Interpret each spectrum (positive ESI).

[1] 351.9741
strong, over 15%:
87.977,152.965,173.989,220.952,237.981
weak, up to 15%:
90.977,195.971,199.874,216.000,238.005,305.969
Reads as inorganic or metal-containing ion. (p = 0.80). Eluted at 13.0 min.

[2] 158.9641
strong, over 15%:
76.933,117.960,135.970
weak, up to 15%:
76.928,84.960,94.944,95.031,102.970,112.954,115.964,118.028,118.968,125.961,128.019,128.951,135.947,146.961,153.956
Reads as inorganic or metal-containing ion. (p = 0.80). Eluted at 13.1 min.

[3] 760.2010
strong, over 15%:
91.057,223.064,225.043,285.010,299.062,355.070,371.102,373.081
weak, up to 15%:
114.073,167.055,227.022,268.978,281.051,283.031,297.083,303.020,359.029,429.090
Reads as siloxane background ion. (p = 0.95). Eluted at 12.8 min.

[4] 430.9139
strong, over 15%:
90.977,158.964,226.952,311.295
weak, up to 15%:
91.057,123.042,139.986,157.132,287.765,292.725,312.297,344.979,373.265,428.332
Reads as salt cluster ion (C6H6O12Na7+). (p = 0.84). Eluted at 13.0 min.

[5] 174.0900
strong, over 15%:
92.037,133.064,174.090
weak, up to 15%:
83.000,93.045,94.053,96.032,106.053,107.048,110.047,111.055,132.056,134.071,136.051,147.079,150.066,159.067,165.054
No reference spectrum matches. No formula scored well. Neutral losses: HCN to 147.079. Eluted at 12.8 min.

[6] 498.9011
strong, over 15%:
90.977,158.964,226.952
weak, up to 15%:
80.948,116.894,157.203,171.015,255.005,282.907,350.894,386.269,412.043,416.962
Reads as salt cluster ion (C7H3O10F6Na6+). (p = 0.96). Eluted at 13.1 min.

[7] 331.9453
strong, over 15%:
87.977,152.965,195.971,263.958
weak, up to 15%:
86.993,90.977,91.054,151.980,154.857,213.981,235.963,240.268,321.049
Reads as inorganic or metal-containing ion. (p = 0.80). Eluted at 12.4 min.

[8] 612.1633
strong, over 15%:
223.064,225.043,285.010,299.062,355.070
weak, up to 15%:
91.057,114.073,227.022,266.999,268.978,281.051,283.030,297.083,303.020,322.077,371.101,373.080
Reads as siloxane background ion. (p = 0.95). Eluted at 12.3 min.

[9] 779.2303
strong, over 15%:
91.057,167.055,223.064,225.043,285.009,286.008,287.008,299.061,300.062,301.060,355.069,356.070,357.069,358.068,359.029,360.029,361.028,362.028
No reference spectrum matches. No formula scored well. Eluted at 12.6 min.

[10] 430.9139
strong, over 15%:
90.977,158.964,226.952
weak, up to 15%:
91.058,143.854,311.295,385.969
Reads as salt cluster ion (C6H6O12Na7+). (p = 0.84). Eluted at 12.6 min.

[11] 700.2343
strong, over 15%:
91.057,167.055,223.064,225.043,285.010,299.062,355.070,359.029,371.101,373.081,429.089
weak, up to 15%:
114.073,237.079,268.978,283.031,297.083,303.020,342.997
Reads as siloxane background ion. (p = 0.95). Eluted at 12.7 min.

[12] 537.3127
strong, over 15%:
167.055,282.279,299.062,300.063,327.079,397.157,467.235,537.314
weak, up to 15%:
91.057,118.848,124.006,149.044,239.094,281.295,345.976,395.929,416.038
Tentative composition C33H46O4P+. Eluted at 12.5 min.

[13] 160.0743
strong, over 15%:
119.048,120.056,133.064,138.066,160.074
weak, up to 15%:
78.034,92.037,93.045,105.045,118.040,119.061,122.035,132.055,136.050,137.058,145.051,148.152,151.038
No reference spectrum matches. No formula scored well. Neutral losses: HCN to 133.064. Eluted at 12.5 min.

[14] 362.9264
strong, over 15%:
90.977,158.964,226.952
Reads as salt cluster ion (C5H5O10Na6+). (p = 0.94). Eluted at 13.1 min.

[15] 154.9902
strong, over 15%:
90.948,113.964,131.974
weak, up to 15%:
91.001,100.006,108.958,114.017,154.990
Reads as inorganic or metal-containing ion. (p = 0.80). Eluted at 13.1 min.

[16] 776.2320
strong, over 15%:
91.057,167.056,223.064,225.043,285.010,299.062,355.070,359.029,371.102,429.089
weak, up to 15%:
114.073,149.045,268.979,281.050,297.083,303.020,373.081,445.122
Reads as siloxane background ion. (p = 0.95). Eluted at 12.6 min.

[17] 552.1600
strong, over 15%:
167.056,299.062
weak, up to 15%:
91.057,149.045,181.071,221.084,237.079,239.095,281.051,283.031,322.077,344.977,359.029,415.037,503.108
Reads as siloxane background ion. (p = 0.95). Eluted at 13.0 min.

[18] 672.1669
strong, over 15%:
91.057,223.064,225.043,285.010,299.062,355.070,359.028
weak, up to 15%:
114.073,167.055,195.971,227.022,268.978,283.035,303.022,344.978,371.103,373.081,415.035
Reads as siloxane background ion. (p = 0.95). Eluted at 12.9 min.

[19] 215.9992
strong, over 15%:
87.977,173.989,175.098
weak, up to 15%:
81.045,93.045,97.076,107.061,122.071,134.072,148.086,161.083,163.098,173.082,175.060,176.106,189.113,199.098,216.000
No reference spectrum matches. No formula scored well. Neutral losses: C2H2O to 173.989. Eluted at 12.6 min.

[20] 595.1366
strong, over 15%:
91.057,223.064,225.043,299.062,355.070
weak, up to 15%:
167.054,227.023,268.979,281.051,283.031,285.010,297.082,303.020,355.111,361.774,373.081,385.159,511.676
Reads as siloxane background ion. (p = 0.95). Eluted at 12.4 min.

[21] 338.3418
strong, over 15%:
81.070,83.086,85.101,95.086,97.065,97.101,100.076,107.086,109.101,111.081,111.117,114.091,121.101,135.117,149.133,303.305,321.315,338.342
C22H44NO+; most likely C22H43NO as [M+H]+. No structure assigned. Class: Fatty Acyls. (p = 0.98). Eluted at 12.5 min.
Annotated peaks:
  338.342 precursor
  321.315 C22H41O+ (NH3 lost)
  303.305 C22H39+ (H2O + NH3 lost)
  149.133 C11H17+
  135.117 C10H15+
  121.101 C9H13+
  114.091 C6H12NO+
  111.117 C8H15+
  111.081 C7H11O+
  109.101 C8H13+
  107.086 C8H11+
  100.076 C5H10NO+
  97.101 C7H13+
  97.065 C6H9O+
  95.086 C7H11+
  85.101 C6H13+
  83.086 C6H11+
  81.070 C6H9+

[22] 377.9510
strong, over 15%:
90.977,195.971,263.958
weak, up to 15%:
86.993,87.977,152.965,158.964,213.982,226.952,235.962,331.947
Reads as inorganic or metal-containing ion. (p = 0.80). Eluted at 13.1 min.

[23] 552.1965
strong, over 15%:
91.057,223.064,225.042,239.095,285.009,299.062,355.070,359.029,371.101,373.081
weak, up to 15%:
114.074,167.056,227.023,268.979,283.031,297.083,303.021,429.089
Reads as siloxane background ion. (p = 0.95). Eluted at 12.4 min.

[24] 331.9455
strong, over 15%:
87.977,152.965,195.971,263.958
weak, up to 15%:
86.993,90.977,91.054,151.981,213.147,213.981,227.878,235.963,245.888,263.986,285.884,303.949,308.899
Reads as inorganic or metal-containing ion. (p = 0.80). Eluted at 13.1 min.

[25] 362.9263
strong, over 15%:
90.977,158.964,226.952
Reads as salt cluster ion (C5H5O10Na6+). (p = 0.94). Eluted at 12.5 min.

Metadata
Source given for the study: environmental samples
Instrument: Q Exactive
Run details: extract: solid phase extraction (PPL), methanol; method: C18 reverse phase, Q Exactive, positive ESI; material: dissolved organic matter from seawater (PPL extract); setting: oxycline
Study: Lab ETNP 2017 and 2018
Keywords: DOM, marine metabolomes
Accession: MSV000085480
